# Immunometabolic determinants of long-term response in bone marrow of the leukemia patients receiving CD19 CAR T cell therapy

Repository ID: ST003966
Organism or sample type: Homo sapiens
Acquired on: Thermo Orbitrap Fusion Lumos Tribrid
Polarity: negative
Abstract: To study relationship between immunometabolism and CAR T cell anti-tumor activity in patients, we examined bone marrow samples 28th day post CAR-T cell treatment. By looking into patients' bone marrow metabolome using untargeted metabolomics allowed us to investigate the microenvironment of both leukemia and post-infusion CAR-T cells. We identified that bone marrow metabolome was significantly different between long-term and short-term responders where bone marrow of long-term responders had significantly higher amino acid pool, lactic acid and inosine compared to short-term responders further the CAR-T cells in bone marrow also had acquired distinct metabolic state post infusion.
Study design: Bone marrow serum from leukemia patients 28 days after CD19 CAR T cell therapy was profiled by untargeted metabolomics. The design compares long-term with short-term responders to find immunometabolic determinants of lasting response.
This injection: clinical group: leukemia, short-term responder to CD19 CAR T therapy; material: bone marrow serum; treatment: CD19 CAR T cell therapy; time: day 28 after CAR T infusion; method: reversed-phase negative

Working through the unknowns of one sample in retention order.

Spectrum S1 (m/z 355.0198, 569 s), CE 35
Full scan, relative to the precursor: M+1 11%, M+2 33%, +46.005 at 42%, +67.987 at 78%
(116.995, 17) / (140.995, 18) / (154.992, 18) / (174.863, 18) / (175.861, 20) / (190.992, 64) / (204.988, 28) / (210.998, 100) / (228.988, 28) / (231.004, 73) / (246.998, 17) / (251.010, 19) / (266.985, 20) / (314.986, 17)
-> Formula: undetermined. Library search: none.

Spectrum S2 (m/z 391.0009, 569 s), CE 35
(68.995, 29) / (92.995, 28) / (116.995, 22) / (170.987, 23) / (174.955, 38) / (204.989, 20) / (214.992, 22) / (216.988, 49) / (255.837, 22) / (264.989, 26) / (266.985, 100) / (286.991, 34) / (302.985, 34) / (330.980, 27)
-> Formula: undetermined. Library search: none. The spectrum may be mixed.

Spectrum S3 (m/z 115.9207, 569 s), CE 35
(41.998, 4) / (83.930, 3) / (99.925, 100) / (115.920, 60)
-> Likely inorganic or metal-containing ion. This scan alone may not settle the call. Estimated probability 0.78.
